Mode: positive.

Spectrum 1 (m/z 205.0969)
78.0467 2
115.0559 4
117.0628 4
118.0661 12
122.0715 3
130.0693 2
132.0557 2
132.0803 8 C9H10N+ (piece *Cc1c[nH]c2ccccc12)
143.0705 4
143.0842 3
144.0800 10 C10H10N+ (loss of CH3NO2)
146.0604 18 C9H8NO+ (loss of C2H5NO)
147.0668 2
170.0318 3
170.0645 10
179.0333 3
181.0020 2
181.0262 3
188.0695 100 C11H10NO2+ (loss of NH3)
189.0728 12
189.1175 2
Best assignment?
[M+H]+ of C11H12N2O2, probably Tryptophan, NC(Cc1c[nH]c2ccccc12)C(=O)O. Likely class: Indoles and derivatives. (p = 0.81). Eluted at 52 s.
Possible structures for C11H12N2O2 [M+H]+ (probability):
  Tryptophan, NC(Cc1c[nH]c2ccccc12)C(=O)O 81%
  something else 19%

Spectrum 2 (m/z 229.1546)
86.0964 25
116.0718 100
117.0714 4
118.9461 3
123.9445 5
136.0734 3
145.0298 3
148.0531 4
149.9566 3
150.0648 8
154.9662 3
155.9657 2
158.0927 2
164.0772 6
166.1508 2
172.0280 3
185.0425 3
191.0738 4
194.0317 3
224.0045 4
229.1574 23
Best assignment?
Ion formula C11H21N2O3+; adduct and structure open. A better scan would help confirm this. Eluted at 65 s.

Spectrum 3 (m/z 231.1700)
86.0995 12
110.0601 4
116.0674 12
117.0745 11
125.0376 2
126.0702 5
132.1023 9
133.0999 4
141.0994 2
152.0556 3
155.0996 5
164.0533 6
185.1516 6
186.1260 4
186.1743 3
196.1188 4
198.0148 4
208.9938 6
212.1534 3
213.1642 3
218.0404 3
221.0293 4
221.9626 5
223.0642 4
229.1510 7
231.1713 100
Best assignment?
Ion formula C11H23N2O3+; adduct and structure open. A better scan would help confirm this. Eluted at 68 s.

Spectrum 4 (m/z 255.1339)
84.0830 13
89.0598 7 C4H9O2+
93.0446 6 C5H5N2+
94.0585 6
100.0727 8
117.0577 12 C8H7N+•
120.0781 6
133.0833 11
134.0936 17
148.1108 70 C10H14N+
148.1322 10
149.1211 15
152.0560 7
158.0974 17
160.1063 7
162.0621 7
165.1411 8
173.0379 8
175.1207 100
176.1106 7
179.1025 7 C6H15N2O4+ (loss of C6H4)
183.0832 7
201.1169 7
214.9854 8
219.1140 13
220.1147 8
231.1549 10
237.1237 10 C12H17N2O3+ (loss of H2O)
What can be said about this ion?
[M+H]+ of C12H18N2O4, probably pyrraline, NC(CCCCn1c(C=O)ccc1CO)C(=O)O. (p = 0.78). Eluted at 47 s.
Possible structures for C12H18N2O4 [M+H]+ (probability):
  pyrraline, NC(CCCCn1c(C=O)ccc1CO)C(=O)O 78%
  something else 22%

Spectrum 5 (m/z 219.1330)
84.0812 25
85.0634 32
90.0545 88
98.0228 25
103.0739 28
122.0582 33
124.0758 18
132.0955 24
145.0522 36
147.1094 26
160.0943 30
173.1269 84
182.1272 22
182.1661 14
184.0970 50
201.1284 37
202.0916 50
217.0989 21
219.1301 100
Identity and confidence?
Mass differences fit CH2O2 to 173.1269. By mass alone: 90.0545 C3H8NO2+, 84.0812 C5H10N+. Possible markers: 84.0812 (lysine or pipecolate immonium). Eluted at 36 s.

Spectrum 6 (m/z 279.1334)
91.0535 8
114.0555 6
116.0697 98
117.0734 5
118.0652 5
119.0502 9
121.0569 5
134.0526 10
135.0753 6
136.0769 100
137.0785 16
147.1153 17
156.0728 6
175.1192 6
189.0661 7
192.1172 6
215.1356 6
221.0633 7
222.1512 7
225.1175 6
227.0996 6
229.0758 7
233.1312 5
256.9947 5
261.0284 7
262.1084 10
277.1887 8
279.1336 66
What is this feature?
Ion formula C14H19N2O4+; adduct and structure open. Eluted at 43 s.

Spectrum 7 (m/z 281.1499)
91.0558 6
98.0619 6
113.0794 6
116.0784 8
117.0599 9
119.0213 6
119.0401 7
120.0523 3
120.0799 18 C8H10N+
121.0655 6
131.0469 4
136.0747 100 C8H10NO+
137.0584 4
137.0814 5 C5H13O4+
165.0233 6
170.0578 7
177.1572 6
181.1145 8
183.0970 10
195.0226 4
209.0835 5
215.0612 5
218.0180 6
236.0450 32
237.0490 11
261.1864 6
271.1035 5
281.1461 7 C14H21N2O4+ (precursor)
Best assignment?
Tentatively Tyrosyl-Valine, CC(C)C(NC(=O)C(N)Cc1ccc(O)cc1)C(=O)O or a related isomer (C14H20N2O4, [M+H]+). Likely class: Carboxylic acids and derivatives. (p = 0.59). Eluted at 40 s.
Possible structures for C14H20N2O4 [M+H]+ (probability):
  Tyrosyl-Valine, CC(C)C(NC(=O)C(N)Cc1ccc(O)cc1)C(=O)O 15%
  something else 85%

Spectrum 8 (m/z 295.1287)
84.0447 13 C4H6NO+
85.0458 12
86.0961 100 C5H12N+
102.0537 32 C4H8NO2+
114.0633 13
120.0812 64 C8H10N+
136.0130 11
136.0615 35
146.0694 12
151.0260 11 C7H5NO3+•
163.0896 15
165.0534 18 C9H9O3+
166.0827 76
170.0592 14 C11H8NO+
177.1020 16 C10H13N2O+
180.1449 13
182.0726 21 C13H10O+•
194.9992 17
201.1116 14 C10H17O4+ (loss of C4H2N2O)
209.0704 15 C13H9N2O+ (loss of CH10O4)
230.0781 13
231.0531 13 C12H9NO4+•
231.1132 73 C13H15N2O2+ (loss of CH2O2 + H2O)
232.0951 12 C13H14NO3+ (loss of CH5NO2)
232.1138 11
260.0676 13
277.1192 56 C14H17N2O4+ (loss of H2O)
278.1232 21
Best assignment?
Tentatively 4-amino-4-[(1-carboxy-2-phenylethyl)carbamoyl]butanoic acid, NC(CCC(=O)O)C(=O)NC(Cc1ccccc1)C(=O)O or a related isomer (C14H18N2O5, [M+H]+). Likely class: Carboxylic acids and derivatives. (p = 0.59). Eluted at 62 s.
Possible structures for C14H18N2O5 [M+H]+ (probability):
  4-amino-4-[(1-carboxy-2-phenylethyl)carbamoyl]butanoic acid, NC(CCC(=O)O)C(=O)NC(Cc1ccccc1)C(=O)O 35%
  Glutamylphenylalanine, NC(CCC(=O)NC(Cc1ccccc1)C(=O)O)C(=O)O 6%
  something else 59%

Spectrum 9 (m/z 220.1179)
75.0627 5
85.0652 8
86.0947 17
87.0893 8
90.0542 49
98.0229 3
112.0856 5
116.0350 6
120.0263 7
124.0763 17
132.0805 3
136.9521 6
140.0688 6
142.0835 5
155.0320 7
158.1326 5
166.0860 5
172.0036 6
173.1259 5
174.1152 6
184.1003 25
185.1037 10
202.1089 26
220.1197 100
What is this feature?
Mass differences fit 3 H2O to 166.0860. By mass alone: 90.0542 C3H8NO2+, 85.0652 C5H9O+. Eluted at 37 s.

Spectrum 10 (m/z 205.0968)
101.9820 3
115.0518 8
117.0574 5
118.0667 17
130.0604 3
132.0832 12
142.0657 7 C10H8N+ (loss of CH5NO2)
143.0707 13
144.0603 3
144.0808 10 C10H10N+ (loss of CH3NO2)
145.0754 2
146.0585 30
147.0463 3
147.0606 6
152.0728 3
159.0699 5
159.0922 10 C10H11N2+ tryptophan immonium
170.0606 4 C11H8NO+ (loss of H2O + NH3)
171.0659 2
188.0150 2
188.0700 100 C11H10NO2+ (loss of NH3)
189.0698 10
190.0813 2
192.1267 2
205.0947 8 C11H13N2O2+ (precursor)
Annotation?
[M+H]+ of C11H12N2O2, probably Tryptophan, NC(Cc1c[nH]c2ccccc12)C(=O)O. A better scan would help confirm this. (p = 0.87). Eluted at 56 s.
Possible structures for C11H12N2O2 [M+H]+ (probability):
  Tryptophan, NC(Cc1c[nH]c2ccccc12)C(=O)O 87%
  something else 13%

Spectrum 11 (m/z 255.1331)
82.0650 13 C5H8N+
84.0793 9
94.0662 9
95.0689 5
105.0635 5
128.0691 7
131.0723 4
131.0870 4
133.0644 4 C9H9O+
133.1001 5 C10H13+
136.1177 4
141.0597 4
146.0937 7
148.1106 81 C10H14N+
150.0915 4 C9H12NO+
151.1120 4 C10H15O+
152.0549 6
158.0948 14
159.0979 8
163.1236 4
164.1278 4
175.1221 100 C11H15N2+ (loss of CH4O4)
176.1191 15
192.0988 7
194.1532 8
219.1112 7 C12H15N2O2+ (loss of 2 H2O)
237.1209 11
238.1222 8
What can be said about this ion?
Tentatively pyrraline, NC(CCCCn1c(C=O)ccc1CO)C(=O)O (C12H18N2O4, [M+H]+). Likely class: Carboxylic acids and derivatives. (p = 0.53). Eluted at 45 s.
Possible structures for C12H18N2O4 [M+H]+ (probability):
  pyrraline, NC(CCCCn1c(C=O)ccc1CO)C(=O)O 53%
  something else 47%

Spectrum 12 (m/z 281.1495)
79.0541 8 C6H7+
91.0542 24 C7H7+
98.9767 8
106.0495 7 C3H8NO3+
108.0643 4 C3H10NO3+
113.0323 5
116.0748 25
117.0755 8
119.0478 12 C8H7O+
120.0770 6
122.0659 9
130.0648 5 C9H8N+
136.0756 100 C8H10NO+
137.0771 26
152.0818 6
162.0898 6
184.0908 5
195.1185 6
232.0731 9
236.0480 35
236.1046 6
237.0422 16
237.1100 6 C13H17O4+ (loss of CH4N2)
246.1139 4
258.9147 5
266.1235 4
279.1408 17
281.1459 19 C14H21N2O4+ (precursor)
What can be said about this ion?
Tentatively Tyrosyl-Valine, CC(C)C(NC(=O)C(N)Cc1ccc(O)cc1)C(=O)O or a related isomer (C14H20N2O4, [M+H]+). Likely class: Carboxylic acids and derivatives. (p = 0.61). Eluted at 41 s.
Possible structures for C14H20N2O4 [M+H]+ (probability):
  Tyrosyl-Valine, CC(C)C(NC(=O)C(N)Cc1ccc(O)cc1)C(=O)O 22%
  CCCC(NC(=O)C(N)Cc1ccc(O)cc1)C(=O)O (in silico) 3%
  something else 75%

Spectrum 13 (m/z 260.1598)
84.0444 30 C4H6NO+
84.0778 4
86.0959 43 C5H12N+
102.0538 8 C4H8NO2+
116.9841 12
118.9414 10
128.0729 9
129.0668 7
132.0434 9 C8H6NO+
132.1034 37
138.0469 16
142.0851 9 C7H12NO2+
143.1163 30
165.0538 14
171.0605 13
173.9837 7
179.0698 9
194.0290 8
197.1271 100 C10H17N2O2+ (loss of CH5NO2)
198.1295 11
215.1402 8
216.0204 10
221.0433 13
227.1003 8
242.1507 22
243.1319 57 C11H19N2O4+ (loss of NH3)
245.1417 8
Identity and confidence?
Likely formula C11H21N3O4 ([M+H]+, ion C11H22N3O4+). (p = 0.85). Eluted at 36 s.
Possible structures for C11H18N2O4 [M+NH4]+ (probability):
  Pyroglutamylleucine, CC(C)CC(NC(=O)C1CCC(=O)N1)C(=O)O 15%
  PyroglutamylIsoleucine, CCC(C)C(NC(=O)C1CCC(=O)N1)C(=O)O 3%
  something else 82%

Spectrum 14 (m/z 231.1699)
86.0971 100 C5H12N+
87.0995 9
95.0838 3
117.0687 6 C9H9+
132.1009 4 C6H14NO2+ (loss of C5H9NO)
139.0743 3
158.1214 5
166.0075 3
167.0153 2
175.1200 2
185.1573 5
185.1767 3
196.0454 5
213.1621 4
221.0427 3
229.1150 3
231.1728 20
Best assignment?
Likely formula C11H22N2O3 ([M+H]+, ion C11H23N2O3+). Likely class: Carboxylic acids and derivatives. A better scan would help confirm this. (p = 0.92). Eluted at 48 s.
Possible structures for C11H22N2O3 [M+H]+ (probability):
  CCCCNCC(=O)NC(C(=O)O)C(C)C 30%
  H-Ile-Val-OH, CCC(C)C(N)C(=O)NC(C(=O)O)C(C)C 3%
  Valylleucine, CC(C)CC(NC(=O)C(N)C(C)C)C(=O)O 3%
  something else 64%

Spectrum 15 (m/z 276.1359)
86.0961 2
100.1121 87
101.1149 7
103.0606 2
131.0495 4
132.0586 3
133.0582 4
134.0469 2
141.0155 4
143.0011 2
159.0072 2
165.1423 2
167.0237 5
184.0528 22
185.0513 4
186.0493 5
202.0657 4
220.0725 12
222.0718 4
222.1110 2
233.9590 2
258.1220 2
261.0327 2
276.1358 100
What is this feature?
Mass differences fit C4H8 to 220.0725. By mass alone: 100.1121 C6H14N+. Tentative formulas, best first: C12H23NO4P+ 0.41. Eluted at 57 s.

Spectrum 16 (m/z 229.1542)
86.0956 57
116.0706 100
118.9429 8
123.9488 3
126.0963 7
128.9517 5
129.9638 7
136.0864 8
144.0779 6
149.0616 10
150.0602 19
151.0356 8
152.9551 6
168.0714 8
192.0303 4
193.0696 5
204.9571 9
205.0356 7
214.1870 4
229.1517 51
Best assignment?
By mass alone: 116.0706 C5H10NO2+, 86.0956 C5H12N+. Possible markers: 86.0956 (leucine or isoleucine immonium). Tentative formulas, best first: C11H21N2O3+ 0.11. Eluted at 64 s.

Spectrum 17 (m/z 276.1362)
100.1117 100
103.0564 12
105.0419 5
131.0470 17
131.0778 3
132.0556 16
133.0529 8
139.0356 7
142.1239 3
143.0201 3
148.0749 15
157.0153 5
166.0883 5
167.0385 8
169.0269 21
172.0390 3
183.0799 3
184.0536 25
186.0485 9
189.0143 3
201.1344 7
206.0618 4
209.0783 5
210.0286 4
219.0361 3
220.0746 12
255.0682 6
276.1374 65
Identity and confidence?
Mass differences fit C4H8 to 220.0746. By mass alone: 100.1117 C6H14N+. Tentative formulas, best first: C11H22N3O3S+ 0.14. Eluted at 55 s.

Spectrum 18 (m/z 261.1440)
83.0603 5 C4H7N2+
84.0437 44 C4H6NO+
85.0465 4
86.0949 26
101.0729 6
102.0547 16 C4H8NO2+
115.0699 4
116.9801 3
120.0699 5
130.0692 4
132.1018 47 C6H14NO2+
133.0999 8 C10H13+
143.0792 4
149.0506 5
151.1336 7
184.0769 4
186.0963 5
194.9988 4
197.1280 100 C10H17N2O2+ (loss of CH2O2 + H2O)
198.1335 4
214.1413 7
215.1398 9
225.1227 16 C11H17N2O3+ (loss of 2 H2O)
243.0710 3
243.1352 62
244.1447 6
258.1068 4
261.1440 4 C11H21N2O5+ (precursor)
What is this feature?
Likely formula C11H20N2O5 ([M+H]+, ion C11H21N2O5+). Likely class: Carboxylic acids and derivatives. A better scan would help confirm this. (p = 0.87). Eluted at 37 s.
Possible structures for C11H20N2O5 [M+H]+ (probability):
  gamma-Glutamylleucine, CC(C)CC(NC(=O)CCC(N)C(=O)O)C(=O)O 27%
  Glu-Leu, CC(C)CC(NC(=O)C(N)CCC(=O)O)C(=O)O 7%
  gamma-Glu-Ile, CCC(C)C(NC(=O)CCC(N)C(=O)O)C(=O)O 5%
  something else 61%

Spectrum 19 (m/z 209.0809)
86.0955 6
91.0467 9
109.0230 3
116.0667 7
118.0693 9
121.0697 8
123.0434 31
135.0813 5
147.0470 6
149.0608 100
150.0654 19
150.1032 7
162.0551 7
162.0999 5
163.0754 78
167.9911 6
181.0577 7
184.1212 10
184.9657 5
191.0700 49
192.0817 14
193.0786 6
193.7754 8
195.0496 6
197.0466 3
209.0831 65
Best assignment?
Mass differences fit H2O to 191.0700, CH2O2 to 163.0754, C2H4O2 to 149.0608. Eluted at 64 s.

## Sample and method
Source: Homo sapiens
Mass spectrometer: maXis
Study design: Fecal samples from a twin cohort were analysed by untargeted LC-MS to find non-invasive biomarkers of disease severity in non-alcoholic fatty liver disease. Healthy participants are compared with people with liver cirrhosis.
Run details: material: feces; method: reverse phase C18, ESI positive, maXis II; extract: methanol-water (1:1); clinical group: liver cirrhosis
Project: twin study
